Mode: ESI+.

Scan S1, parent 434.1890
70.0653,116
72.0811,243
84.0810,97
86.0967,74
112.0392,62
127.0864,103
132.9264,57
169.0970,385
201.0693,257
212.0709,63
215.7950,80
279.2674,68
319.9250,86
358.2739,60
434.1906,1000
Tentative composition C17H32N5O4S2+. (p = 0.64). RT = 0.4 min.
Annotated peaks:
  70.0653 C4H8N+
  72.0811 C4H10N+
  84.0810 C5H10N+
  86.0967 C5H12N+
  112.0392 C5H6NO2+
  127.0864 C6H11N2O+
  169.0970 C8H13N2O2+
  434.1906 C17H32N5O4S2+ precursor

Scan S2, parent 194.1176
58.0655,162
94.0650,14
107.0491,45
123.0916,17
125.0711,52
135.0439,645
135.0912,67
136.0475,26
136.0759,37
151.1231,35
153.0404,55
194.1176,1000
C11H16NO2+; most likely C11H15NO2 as [M+H]+. No structure assigned. A better scan would help confirm this. (p = 0.86). RT = 0.4 min.
Annotated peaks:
  58.0655 C3H8N+
  107.0491 C7H7O+ loss of C4H9NO
  135.0439 C8H7O2+ loss of C3H9N
  136.0759 C8H10NO+ loss of C3H6O
  194.1176 C11H16NO2+ precursor

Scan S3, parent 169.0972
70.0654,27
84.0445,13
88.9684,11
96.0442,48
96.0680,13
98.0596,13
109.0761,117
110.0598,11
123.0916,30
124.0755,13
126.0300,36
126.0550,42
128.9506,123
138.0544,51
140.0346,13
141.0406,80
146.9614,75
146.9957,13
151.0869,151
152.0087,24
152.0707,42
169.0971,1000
Tentative composition C8H13N2O2+. (p = 0.59). RT = 0.4 min.
Annotated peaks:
  70.0654 C4H8N+ loss of C4H5NO2
  84.0445 C4H6NO+ loss of C4H7NO
  96.0442 C5H6NO+ loss of C3H7NO
  98.0596 C5H8NO+ loss of C3H5NO
  109.0761 C6H9N2+ loss of C2H4O2
  110.0598 C6H8NO+ loss of C2H5NO
  123.0916 C7H11N2+ loss of CH2O2
  124.0755 C7H10NO+ loss of CH3NO
  126.0550 C6H8NO2+ loss of C2H5N
  138.0544 C7H8NO2+ loss of CH5N
  151.0869 C8H11N2O+ loss of H2O
  152.0707 C8H10NO2+ loss of NH3
  169.0971 C8H13N2O2+ precursor

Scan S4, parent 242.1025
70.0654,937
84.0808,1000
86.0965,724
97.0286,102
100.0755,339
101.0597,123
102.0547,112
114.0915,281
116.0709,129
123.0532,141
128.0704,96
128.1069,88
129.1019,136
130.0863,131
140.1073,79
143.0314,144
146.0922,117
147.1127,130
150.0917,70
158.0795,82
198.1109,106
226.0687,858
Ion formula C11H16NO5+; adduct and structure open. Likely class: Carboxylic acids and derivatives. A better scan would help confirm this. (p = 0.91). RT = 0.5 min.
Annotated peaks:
  70.0654 C4H8N+
  84.0808 C5H10N+
  86.0965 C5H12N+
  97.0286 C5H5O2+
  100.0755 C5H10NO+
  101.0597 C5H9O2+
  102.0547 C4H8NO2+
  114.0915 C6H12NO+
  116.0709 C5H10NO2+
  128.0704 C6H10NO2+
  128.1069 C7H14NO+
  130.0863 C6H12NO2+
  140.1073 C8H14NO+
  150.0917 C9H12NO+ loss of C2H4O4
Ranked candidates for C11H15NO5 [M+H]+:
  O=C(O)CC=CCC(=O)N1CCCC1C(=O)O (in silico) (7%)
  2-[[(2E,4E)-hexa-2,4-dienoyl]amino]pentanedioic acid, CC=CC=CC(=O)NC(CCC(=O)O)C(=O)O (5%)
  something else (88%)

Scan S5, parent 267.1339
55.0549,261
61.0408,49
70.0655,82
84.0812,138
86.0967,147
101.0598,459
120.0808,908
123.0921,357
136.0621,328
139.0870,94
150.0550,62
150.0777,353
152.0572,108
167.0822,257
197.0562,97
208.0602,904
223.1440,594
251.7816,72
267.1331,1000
Tentative composition C13H19N2O4+. This ion alone may not settle the call. (p = 0.89). RT = 0.5 min.
Annotated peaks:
  55.0549 C4H7+
  70.0655 C4H8N+
  84.0812 C5H10N+
  86.0967 C5H12N+
  101.0598 C5H9O2+
  120.0808 C8H10N+
  123.0921 C7H11N2+
  136.0621 C7H8N2O+•
  139.0870 C7H11N2O+
  150.0550 C8H8NO2+
  150.0777 C8H10N2O+•
  152.0572 C7H8N2O2+•
  167.0822 C8H11N2O2+
  197.0562 C8H9N2O4+ loss of C5H10
  208.0602 C10H10NO4+ loss of C3H9N
  223.1440 C12H19N2O2+ loss of CO2
  267.1331 C13H19N2O4+ precursor

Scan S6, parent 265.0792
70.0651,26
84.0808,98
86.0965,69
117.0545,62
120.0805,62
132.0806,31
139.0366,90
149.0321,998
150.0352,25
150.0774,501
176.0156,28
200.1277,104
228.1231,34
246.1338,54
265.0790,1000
[M+Na]+ of C10H14N2O5, probably Thymidine, Cc1cn(C2CC(O)C(CO)O2)c(=O)[nH]c1=O. Likely class: Pyrimidine nucleosides. (p = 0.79). RT = 0.5 min.
Annotated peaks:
  84.0808 C5H10N+
  86.0965 C5H12N+
  117.0545 C5H9O3+ from *C1CC(O)C(CO)O1
  120.0805 C8H10N+
  139.0366 C5H8NaO3+
  149.0321 C5H6N2NaO2+
  265.0790 C10H14N2NaO5+ precursor
Ranked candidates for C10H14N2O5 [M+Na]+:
  Thymidine, Cc1cn(C2CC(O)C(CO)O2)c(=O)[nH]c1=O (79%)
  something else (21%)

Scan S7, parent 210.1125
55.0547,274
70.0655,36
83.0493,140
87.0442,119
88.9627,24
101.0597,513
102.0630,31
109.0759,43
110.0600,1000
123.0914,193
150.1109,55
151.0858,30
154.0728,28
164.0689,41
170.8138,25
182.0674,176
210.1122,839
C11H16NO3+; most likely C11H15NO3 as [M+H]+. No structure assigned. (p = 0.78). RT = 0.5 min.
Annotated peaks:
  55.0547 C4H7+
  83.0493 C5H7O+
  87.0442 C4H7O2+
  101.0597 C5H9O2+
  110.0600 C6H8NO+
  210.1122 C11H16NO3+ precursor

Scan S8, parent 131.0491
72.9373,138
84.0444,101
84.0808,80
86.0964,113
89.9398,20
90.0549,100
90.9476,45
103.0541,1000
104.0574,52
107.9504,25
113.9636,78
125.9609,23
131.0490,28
Mass differences fit CO to 103.0541. Low-mass fragments fit 103.0541 C8H7+, 84.0808 C5H10N+. RT = 0.5 min

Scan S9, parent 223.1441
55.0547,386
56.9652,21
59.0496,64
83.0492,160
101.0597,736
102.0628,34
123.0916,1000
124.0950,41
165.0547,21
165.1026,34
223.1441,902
Tentative composition C12H19N2O2+. (p = 0.84). RT = 0.5 min.
Annotated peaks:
  55.0547 C4H7+
  59.0496 C3H7O+
  83.0492 C5H7O+
  101.0597 C5H9O2+
  123.0916 C7H11N2+
  223.1441 C12H19N2O2+ precursor

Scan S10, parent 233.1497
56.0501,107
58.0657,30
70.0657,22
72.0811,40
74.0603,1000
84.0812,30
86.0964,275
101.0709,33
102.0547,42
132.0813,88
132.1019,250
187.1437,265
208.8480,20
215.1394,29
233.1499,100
C10H21N2O4+; most likely C10H20N2O4 as [M+H]+. No structure assigned. Likely class: Carboxylic acids and derivatives. (p = 0.98). RT = 0.5 min.
Annotated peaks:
  56.0501 C3H6N+
  74.0603 C3H8NO+
  86.0964 C5H12N+
  102.0547 C4H8NO2+
  132.0813 C9H10N+
  132.1019 C6H14NO2+
  187.1437 C9H19N2O2+ loss of CH2O2
  233.1499 C10H21N2O4+ precursor
Ranked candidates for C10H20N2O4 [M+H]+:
  Threonylleucine, CC(C)CC(NC(=O)C(N)C(C)O)C(=O)O (30%)
  Thr-Ile, CCC(C)C(NC(=O)C(N)C(C)O)C(=O)O (10%)
  something else (60%)

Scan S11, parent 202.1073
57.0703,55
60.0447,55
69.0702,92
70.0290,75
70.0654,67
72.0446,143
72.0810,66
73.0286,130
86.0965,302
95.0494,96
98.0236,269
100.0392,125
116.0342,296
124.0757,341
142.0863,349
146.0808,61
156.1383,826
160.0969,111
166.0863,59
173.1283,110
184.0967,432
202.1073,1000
[M+H-H2O]+ of C9H17NO5, probably pantothenic acid, CC(C)(CO)C(O)C(=O)NCCC(=O)O. Likely class: Organooxygen compounds. (p = 0.88). RT = 0.5 min.
Annotated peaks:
  57.0703 C4H9+
  60.0447 C2H6NO+
  69.0702 C5H9+
  70.0290 C3H4NO+
  70.0654 C4H8N+
  72.0446 C3H6NO+
  72.0810 C4H10N+
  73.0286 C3H5O2+
  86.0965 C5H12N+
  95.0494 C6H7O+
  98.0236 C4H4NO2+
  100.0392 C4H6NO2+
  116.0342 C4H6NO3+ from *C(=O)NCCC(=O)O
  124.0757 C7H10NO+ loss of C2H6O3
  142.0863 C7H12NO2+ loss of C2H4O2
  146.0808 C6H12NO3+ from *NC(=O)C(O)C(C)(C)CO
  160.0969 C7H14NO3+ loss of C2H2O
  166.0863 C9H12NO2+ loss of 2 H2O
  184.0967 C9H14NO3+ loss of H2O
  202.1073 C9H16NO4+ precursor
Ranked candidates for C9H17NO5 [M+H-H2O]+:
  pantothenic acid, CC(C)(CO)C(O)C(=O)NCCC(=O)O (88%)
  something else (12%)

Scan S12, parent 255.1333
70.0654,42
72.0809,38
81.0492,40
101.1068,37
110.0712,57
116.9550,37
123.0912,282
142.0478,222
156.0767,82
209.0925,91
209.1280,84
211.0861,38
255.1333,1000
C12H19N2O4+; most likely C12H18N2O4 as [M+H]+. No structure assigned. Likely class: Carboxylic acids and derivatives. A better scan would help confirm this. (p = 0.76). RT = 0.6 min.
Annotated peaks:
  70.0654 C4H8N+
  72.0809 C4H10N+
  101.1068 C5H13N2+
  123.0912 C7H11N2+
  209.0925 C10H13N2O3+ loss of C2H6O
  209.1280 C11H17N2O2+ loss of CH2O2
  255.1333 C12H19N2O4+ precursor
Ranked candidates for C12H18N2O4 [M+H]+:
  Pyridosine, Cc1cc(=O)c(O)cn1CCCCC(N)C(=O)O (16%)
  Furosine, NC(CCCCNCC(=O)c1ccco1)C(=O)O (8%)
  something else (76%)

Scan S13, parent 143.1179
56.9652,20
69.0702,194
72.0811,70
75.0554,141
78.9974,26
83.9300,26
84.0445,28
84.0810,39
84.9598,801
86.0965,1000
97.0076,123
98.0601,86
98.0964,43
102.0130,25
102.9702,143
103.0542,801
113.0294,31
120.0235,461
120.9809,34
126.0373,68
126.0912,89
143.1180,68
Tentative composition C7H15N2O+. Possibly formed in the source. Much of the strong signal is not assigned to this ion. RT = 0.6 min

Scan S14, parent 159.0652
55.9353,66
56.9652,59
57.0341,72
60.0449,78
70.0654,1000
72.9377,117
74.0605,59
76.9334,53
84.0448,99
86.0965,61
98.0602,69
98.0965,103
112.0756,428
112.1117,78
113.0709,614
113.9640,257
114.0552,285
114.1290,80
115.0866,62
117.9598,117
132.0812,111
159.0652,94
Low-mass fragments fit 114.0552 C5H8NO2+, 113.0709 C5H9N2O+, 98.0602 C5H8NO+, 84.0448 C4H6NO+, 57.0341 C3H5O+. RT = 0.6 min

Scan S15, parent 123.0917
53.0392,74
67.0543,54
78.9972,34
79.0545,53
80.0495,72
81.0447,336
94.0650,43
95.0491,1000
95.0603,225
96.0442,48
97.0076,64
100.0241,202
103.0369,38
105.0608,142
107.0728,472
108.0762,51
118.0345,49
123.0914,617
Tentative composition C7H11N2+. RT = 0.6 min

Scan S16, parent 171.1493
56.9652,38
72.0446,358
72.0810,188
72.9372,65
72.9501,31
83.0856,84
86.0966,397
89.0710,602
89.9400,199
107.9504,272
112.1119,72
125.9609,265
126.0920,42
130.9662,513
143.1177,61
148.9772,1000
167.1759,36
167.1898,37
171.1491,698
Tentative composition C9H19N2O+. RT = 0.6 min

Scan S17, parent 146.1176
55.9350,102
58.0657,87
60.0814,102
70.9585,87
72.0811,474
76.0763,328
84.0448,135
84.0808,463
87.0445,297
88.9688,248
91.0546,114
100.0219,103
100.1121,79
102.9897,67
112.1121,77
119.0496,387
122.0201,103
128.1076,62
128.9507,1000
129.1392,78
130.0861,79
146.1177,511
Ion formula C7H16NO2+; adduct and structure open. RT = 0.6 min

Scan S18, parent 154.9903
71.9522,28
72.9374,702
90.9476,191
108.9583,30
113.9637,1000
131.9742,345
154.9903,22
Reads as inorganic or metal-containing ion. (p = 0.80). RT = 0.6 min

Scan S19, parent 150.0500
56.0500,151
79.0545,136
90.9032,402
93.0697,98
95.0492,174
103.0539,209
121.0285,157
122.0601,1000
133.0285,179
Low-mass fragments fit 103.0539 C8H7+, 79.0545 C6H7+. RT = 0.6 min

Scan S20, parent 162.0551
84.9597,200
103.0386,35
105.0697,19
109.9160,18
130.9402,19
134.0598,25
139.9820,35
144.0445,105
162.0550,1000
Ion formula C9H8NO2+; adduct and structure open. RT = 0.7 min

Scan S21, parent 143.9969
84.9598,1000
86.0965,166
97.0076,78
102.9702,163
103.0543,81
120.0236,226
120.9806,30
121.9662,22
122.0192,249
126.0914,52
Reads as inorganic or metal-containing ion. A better scan would help confirm this. (p = 0.78). RT = 0.7 min

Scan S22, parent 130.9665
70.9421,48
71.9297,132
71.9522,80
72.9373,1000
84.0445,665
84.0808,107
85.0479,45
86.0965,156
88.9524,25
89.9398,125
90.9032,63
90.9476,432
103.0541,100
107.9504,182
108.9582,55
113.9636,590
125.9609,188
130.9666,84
Reads as iron adduct ion (FeC2H5NO2+). (p = 0.97). RT = 0.7 min

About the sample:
Organism: Rattus
Mass spectrometer: Q Exactive
Preparation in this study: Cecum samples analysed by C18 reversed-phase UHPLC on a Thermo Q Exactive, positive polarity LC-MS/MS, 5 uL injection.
Material: cecum
Method: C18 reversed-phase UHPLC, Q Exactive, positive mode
Project: SEED - Rat Cecum
MassIVE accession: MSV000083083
